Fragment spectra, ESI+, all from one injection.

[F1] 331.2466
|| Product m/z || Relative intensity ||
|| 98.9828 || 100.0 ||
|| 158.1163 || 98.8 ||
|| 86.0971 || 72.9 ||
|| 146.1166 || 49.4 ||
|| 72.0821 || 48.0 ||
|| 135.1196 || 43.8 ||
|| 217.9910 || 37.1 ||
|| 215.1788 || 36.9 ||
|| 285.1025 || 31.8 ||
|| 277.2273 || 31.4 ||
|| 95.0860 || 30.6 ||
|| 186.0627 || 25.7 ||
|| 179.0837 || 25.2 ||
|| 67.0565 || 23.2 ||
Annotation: Small ions: 95.0860 C7H11+, 86.0971 C5H12N+. Commonly read as 86.0971 (leucine or isoleucine immonium), though other structures fit. No confident formula. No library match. RT 1110 s.

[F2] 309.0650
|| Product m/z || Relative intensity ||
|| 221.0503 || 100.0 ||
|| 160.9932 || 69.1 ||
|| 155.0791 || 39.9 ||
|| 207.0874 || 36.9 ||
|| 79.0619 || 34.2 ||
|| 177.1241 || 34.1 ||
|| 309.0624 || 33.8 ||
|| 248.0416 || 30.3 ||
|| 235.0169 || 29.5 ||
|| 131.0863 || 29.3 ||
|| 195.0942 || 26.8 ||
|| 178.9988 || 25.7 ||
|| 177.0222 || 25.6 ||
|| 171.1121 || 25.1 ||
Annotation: Losses from the precursor: C5H8O4 to 177.0222. Small ions: 131.0863 C10H11+. No confident formula. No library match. RT 1111 s.

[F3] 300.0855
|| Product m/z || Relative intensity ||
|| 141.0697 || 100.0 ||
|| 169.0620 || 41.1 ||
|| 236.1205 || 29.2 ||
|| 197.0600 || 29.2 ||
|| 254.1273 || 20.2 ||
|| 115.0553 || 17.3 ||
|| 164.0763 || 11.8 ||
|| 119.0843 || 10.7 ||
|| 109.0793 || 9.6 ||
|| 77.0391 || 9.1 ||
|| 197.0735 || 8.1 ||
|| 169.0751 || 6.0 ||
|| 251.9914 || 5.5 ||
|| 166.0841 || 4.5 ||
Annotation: Small ions: 141.0697 C11H9+, 115.0553 C9H7+, 77.0391 C6H5+. No confident formula. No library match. RT 1113 s.

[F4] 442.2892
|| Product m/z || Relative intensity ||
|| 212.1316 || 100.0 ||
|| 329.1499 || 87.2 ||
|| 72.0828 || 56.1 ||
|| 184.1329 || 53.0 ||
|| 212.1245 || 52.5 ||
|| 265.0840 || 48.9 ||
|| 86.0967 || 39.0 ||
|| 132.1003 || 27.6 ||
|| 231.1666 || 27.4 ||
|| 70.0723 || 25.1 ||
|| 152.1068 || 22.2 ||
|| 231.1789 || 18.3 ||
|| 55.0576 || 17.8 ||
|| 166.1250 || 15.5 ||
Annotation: Small ions: 86.0967 C5H12N+. Commonly read as 86.0967 (leucine or isoleucine immonium), though other structures fit. No confident formula. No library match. RT 1109 s.

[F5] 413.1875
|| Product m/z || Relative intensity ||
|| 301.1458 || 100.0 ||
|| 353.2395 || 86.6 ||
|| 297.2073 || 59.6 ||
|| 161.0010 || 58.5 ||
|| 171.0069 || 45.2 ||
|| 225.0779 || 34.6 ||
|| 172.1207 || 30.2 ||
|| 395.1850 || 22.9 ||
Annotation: Tentatively Cinalukast, CCC(CC)(CC(=O)Nc1cccc(C=Cc2nc(C3CCC3)cs2)c1)C(=O)O (C23H28N2O3S, [M+H]+). RT 1116 s.
Fragment ions: 301.1458: C21H19NO+• | 297.2073: C20H27NO+• | 225.0779: C14H11NO2+• | 161.0010: C4H5N2O3S+

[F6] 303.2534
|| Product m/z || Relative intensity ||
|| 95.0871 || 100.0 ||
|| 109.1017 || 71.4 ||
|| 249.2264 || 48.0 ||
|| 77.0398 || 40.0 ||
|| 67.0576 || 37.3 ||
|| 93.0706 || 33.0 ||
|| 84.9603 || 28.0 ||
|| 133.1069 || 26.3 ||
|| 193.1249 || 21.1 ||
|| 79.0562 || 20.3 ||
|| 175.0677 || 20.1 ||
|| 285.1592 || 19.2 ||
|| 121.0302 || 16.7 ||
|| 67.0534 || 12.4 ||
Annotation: Small ions: 93.0706 C7H9+. No confident formula. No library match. RT 1117 s.

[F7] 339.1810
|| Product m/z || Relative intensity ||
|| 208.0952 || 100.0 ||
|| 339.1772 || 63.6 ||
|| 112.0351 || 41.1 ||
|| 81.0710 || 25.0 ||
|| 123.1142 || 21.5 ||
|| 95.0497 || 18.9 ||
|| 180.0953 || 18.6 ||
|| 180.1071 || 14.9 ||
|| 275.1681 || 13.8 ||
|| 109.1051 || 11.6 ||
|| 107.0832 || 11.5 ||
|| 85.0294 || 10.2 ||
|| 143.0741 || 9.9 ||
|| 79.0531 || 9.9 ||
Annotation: Small ions: 95.0497 C6H7O+, 85.0294 C4H5O2+, 81.0710 C6H9+. No confident formula. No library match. RT 1125 s.

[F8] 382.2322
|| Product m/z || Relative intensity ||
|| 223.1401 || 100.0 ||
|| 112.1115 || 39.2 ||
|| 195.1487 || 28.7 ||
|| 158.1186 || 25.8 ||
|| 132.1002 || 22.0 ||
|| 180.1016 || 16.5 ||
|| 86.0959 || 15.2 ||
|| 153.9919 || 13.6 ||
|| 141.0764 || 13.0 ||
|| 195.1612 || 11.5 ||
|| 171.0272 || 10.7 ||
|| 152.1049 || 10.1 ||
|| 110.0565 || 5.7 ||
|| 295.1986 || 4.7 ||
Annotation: Ion formula probably C19H32N3O5+. RT 1110 s.
Fragment ions: 195.1487: C11H19N2O+ | 180.1016: C10H14NO2+ | 171.0272: C5H5N3O4+• | 158.1186: C8H16NO2+ | 112.1115: C7H14N+ | 86.0959: C5H12N+

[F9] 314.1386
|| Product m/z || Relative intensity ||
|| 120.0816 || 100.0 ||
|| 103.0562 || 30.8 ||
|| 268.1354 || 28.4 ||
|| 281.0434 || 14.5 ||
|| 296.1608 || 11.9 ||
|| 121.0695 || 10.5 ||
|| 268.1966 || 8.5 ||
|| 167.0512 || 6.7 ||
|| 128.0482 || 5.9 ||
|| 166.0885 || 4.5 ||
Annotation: Losses from the precursor: CH2O2 to 268.1354. Small ions: 120.0816 C8H10N+. Commonly read as 120.0816 (phenylalanine immonium), though other structures fit. No confident formula. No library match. RT 1117 s.

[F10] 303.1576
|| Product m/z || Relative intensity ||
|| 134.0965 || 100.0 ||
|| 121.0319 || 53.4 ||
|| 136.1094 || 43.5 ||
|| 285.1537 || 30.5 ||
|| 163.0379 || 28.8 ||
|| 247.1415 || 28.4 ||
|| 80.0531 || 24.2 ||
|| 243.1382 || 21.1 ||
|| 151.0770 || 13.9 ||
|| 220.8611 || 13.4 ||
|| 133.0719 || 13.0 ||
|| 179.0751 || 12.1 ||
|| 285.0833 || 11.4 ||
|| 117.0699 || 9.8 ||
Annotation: Ion formula probably C18H23O4+. A better scan would help confirm this. Much of the strong signal is not assigned to this ion. RT 1120 s.

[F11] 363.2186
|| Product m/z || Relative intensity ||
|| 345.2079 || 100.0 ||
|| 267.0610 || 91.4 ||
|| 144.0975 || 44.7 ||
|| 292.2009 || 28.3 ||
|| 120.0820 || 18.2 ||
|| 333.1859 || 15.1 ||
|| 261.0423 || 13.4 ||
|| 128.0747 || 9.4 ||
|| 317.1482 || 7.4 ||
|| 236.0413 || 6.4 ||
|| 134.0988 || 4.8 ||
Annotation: Tentatively Viminol, CCC(C)N(CC(O)c1cccn1Cc1ccccc1Cl)C(C)CC (C21H31ClN2O, [M+H]+). RT 1104 s.

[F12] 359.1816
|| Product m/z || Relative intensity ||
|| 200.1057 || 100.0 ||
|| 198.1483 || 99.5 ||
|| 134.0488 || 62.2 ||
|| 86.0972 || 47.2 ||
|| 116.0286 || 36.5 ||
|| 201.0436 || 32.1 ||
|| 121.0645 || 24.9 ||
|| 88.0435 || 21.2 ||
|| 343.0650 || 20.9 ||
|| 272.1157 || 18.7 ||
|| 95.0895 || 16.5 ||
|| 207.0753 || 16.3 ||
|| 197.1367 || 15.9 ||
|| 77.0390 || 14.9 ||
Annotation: Small ions: 86.0972 C5H12N+, 77.0390 C6H5+. Commonly read as 86.0972 (leucine or isoleucine immonium), though other structures fit. No confident formula. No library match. RT 1125 s.

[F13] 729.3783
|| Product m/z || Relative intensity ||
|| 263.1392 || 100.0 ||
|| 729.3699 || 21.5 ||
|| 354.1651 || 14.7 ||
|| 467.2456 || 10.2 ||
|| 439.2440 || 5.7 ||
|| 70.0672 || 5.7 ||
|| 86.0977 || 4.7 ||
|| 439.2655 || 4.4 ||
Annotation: Formula candidates: C38H58NaO12+ 0.17. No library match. RT 1122 s.

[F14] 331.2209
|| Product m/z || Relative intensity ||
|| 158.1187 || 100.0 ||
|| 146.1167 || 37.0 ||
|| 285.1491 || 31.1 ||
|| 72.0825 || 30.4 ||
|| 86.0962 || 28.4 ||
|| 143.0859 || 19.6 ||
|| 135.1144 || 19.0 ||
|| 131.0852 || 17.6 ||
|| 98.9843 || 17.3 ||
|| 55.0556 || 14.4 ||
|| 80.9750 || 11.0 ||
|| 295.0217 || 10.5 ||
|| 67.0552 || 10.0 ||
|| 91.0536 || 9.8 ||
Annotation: Small ions: 143.0859 C11H11+, 131.0852 C10H11+, 86.0962 C5H12N+, 67.0552 C5H7+. Commonly read as 86.0962 (leucine or isoleucine immonium), though other structures fit. No confident formula. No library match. RT 1112 s.

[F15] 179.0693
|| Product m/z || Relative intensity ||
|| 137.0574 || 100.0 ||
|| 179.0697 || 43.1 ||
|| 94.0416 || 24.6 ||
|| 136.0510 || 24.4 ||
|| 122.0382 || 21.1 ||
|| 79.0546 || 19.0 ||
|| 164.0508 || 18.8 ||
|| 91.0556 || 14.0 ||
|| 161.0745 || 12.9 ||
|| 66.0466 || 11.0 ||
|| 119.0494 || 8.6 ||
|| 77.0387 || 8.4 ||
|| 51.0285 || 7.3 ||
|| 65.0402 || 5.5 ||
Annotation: Small ions: 79.0546 C6H7+, 77.0387 C6H5+. No confident formula. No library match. RT 1113 s.

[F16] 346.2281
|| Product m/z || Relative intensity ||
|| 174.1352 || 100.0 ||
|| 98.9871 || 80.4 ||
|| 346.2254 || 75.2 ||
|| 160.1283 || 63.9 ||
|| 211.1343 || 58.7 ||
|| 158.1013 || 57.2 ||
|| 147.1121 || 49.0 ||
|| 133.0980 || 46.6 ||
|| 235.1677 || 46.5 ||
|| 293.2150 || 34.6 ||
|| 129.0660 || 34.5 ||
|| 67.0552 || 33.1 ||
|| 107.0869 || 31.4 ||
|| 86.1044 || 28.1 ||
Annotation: Small ions: 147.1121 C6H15N2O2+, 67.0552 C5H7+. No confident formula. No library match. RT 1107 s.

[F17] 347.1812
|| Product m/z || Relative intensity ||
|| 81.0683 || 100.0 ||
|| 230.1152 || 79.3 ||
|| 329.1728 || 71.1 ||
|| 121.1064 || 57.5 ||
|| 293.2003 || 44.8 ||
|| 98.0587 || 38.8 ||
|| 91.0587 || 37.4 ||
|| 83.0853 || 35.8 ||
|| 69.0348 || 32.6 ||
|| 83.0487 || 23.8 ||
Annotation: Losses from the precursor: H2O to 329.1728. Small ions: 83.0853 C6H11+. No confident formula. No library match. RT 1115 s.

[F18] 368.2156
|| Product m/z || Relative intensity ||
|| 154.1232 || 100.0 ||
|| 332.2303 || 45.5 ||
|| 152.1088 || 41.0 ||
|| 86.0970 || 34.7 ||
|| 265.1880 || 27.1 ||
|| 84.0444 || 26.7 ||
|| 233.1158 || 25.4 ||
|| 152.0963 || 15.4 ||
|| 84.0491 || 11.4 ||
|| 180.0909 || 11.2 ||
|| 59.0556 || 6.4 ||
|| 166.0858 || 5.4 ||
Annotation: Small ions: 154.1232 C9H16NO+, 86.0970 C5H12N+, 84.0444 C4H6NO+. Commonly read as 86.0970 (leucine or isoleucine immonium), 84.0444 (glutamate or glutamine fragment), though other structures fit. No confident formula. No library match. RT 1104 s.

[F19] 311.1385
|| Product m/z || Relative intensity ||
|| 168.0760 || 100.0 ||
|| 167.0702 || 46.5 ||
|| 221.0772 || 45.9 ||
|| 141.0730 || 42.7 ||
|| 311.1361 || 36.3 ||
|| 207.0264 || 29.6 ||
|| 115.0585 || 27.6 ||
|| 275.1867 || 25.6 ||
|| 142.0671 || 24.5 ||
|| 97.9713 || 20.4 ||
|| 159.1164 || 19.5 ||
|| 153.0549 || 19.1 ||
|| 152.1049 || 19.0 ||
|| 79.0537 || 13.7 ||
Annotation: Ion C18H19N2O3+, likely [M+H]+ of C18H18N2O3; structure open. Much of the strong signal is not assigned to this ion. RT 1119 s.

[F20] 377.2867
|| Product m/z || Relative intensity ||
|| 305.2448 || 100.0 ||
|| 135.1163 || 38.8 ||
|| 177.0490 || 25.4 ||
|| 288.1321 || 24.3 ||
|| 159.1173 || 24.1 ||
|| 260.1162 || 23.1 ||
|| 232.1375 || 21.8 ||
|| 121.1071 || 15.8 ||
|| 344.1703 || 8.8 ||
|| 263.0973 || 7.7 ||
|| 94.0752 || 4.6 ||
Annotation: Small ions: 159.1173 C12H15+, 135.1163 C10H15+. No confident formula. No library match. RT 1111 s.

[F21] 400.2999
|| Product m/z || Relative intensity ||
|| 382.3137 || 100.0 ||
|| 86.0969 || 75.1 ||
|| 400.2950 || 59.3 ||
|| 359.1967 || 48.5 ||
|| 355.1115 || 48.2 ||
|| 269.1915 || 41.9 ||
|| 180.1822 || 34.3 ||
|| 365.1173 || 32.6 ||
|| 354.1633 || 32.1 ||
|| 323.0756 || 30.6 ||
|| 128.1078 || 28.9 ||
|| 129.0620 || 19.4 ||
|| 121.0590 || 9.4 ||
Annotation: Small ions: 128.1078 C7H14NO+, 86.0969 C5H12N+. Commonly read as 86.0969 (leucine or isoleucine immonium), though other structures fit. No confident formula. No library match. RT 1104 s.

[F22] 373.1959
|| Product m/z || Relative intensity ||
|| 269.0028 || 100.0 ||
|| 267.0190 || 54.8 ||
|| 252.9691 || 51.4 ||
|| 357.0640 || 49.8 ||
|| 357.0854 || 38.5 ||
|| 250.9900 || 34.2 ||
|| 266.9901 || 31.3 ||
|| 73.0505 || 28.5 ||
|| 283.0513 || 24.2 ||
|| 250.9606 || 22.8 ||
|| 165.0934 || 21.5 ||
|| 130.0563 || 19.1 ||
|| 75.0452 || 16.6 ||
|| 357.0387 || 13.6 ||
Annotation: Ion formula probably C20H30NaO5+. This ion alone may not settle the call. Much of the strong signal is not assigned to this ion. RT 1116 s.

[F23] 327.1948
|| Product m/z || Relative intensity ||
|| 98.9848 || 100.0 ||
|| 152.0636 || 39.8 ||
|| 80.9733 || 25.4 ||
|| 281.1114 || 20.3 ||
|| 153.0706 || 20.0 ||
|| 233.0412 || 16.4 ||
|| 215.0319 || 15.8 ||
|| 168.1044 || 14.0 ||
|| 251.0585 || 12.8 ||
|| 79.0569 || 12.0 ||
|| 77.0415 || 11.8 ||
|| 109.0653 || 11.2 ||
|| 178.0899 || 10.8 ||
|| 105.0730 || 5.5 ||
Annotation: Ion formula probably C21H27O3+. This spectrum alone may not be enough to confirm it. Much of the strong signal is not assigned to this ion. RT 1124 s.

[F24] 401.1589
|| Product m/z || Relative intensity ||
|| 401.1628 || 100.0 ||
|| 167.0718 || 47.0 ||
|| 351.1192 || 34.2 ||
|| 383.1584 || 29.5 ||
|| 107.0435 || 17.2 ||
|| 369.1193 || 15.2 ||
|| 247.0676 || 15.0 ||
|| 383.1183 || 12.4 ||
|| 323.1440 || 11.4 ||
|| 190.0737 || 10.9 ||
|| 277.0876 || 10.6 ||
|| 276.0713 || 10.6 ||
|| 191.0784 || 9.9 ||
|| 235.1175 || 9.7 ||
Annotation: Ion formula probably C22H25O7+. This spectrum alone may not be enough to confirm it. RT 1107 s.

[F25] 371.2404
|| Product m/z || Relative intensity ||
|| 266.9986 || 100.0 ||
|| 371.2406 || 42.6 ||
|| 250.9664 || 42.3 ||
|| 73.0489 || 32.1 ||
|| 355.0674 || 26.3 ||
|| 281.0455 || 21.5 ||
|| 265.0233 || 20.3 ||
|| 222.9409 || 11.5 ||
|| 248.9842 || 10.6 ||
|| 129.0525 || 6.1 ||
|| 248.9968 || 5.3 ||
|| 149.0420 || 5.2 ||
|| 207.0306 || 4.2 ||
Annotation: Likely siloxane background ion. RT 1114 s.

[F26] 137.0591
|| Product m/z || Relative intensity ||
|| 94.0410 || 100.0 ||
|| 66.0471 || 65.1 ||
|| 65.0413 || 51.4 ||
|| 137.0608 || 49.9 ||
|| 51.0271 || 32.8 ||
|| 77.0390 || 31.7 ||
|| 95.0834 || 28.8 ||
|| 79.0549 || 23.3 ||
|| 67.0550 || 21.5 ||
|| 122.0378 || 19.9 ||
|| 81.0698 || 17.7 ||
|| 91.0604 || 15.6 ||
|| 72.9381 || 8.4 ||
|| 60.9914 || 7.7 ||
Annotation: Ion formula probably C8H9O2+. May be an in-source fragment. RT 1113 s.
Fragment ions: 137.0608: C8H9O2+ (precursor) | 94.0410: C6H6O+• | 81.0698: C6H9+ | 79.0549: C6H7+ | 77.0390: C6H5+ | 67.0550: C5H7+

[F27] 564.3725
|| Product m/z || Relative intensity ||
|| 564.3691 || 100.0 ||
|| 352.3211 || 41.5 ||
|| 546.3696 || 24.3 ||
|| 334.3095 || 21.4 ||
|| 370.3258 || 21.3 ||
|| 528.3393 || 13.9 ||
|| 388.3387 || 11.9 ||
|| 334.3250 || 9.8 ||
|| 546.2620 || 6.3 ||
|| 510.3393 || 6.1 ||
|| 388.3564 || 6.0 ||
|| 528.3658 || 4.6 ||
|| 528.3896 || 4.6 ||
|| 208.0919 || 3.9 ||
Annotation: No confident formula. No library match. RT 1103 s.

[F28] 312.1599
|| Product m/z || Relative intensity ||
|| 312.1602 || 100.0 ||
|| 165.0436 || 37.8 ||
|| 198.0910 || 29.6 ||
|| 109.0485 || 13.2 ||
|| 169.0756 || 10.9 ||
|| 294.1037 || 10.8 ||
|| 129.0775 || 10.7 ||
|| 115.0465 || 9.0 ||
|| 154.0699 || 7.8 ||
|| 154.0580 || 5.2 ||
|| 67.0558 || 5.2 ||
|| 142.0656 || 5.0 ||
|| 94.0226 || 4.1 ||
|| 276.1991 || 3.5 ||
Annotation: Small ions: 142.0656 C10H8N+, 109.0485 C3H9O4+. No confident formula. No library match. RT 1122 s.

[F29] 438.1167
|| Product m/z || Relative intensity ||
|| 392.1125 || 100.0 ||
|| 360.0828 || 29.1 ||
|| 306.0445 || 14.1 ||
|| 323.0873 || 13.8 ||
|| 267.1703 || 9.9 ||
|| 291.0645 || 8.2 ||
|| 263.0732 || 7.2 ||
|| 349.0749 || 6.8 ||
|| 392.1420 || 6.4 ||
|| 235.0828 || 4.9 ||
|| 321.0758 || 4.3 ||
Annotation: Losses from the precursor: CH2O2 to 392.1125. Formula candidates: C15H24N3O10S+ 0.31. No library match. RT 1116 s.

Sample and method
Source given for the study: vinegar
MS platform: Agilent 5977B,  TripleTOF5600
Material: commercial vinegar
Project: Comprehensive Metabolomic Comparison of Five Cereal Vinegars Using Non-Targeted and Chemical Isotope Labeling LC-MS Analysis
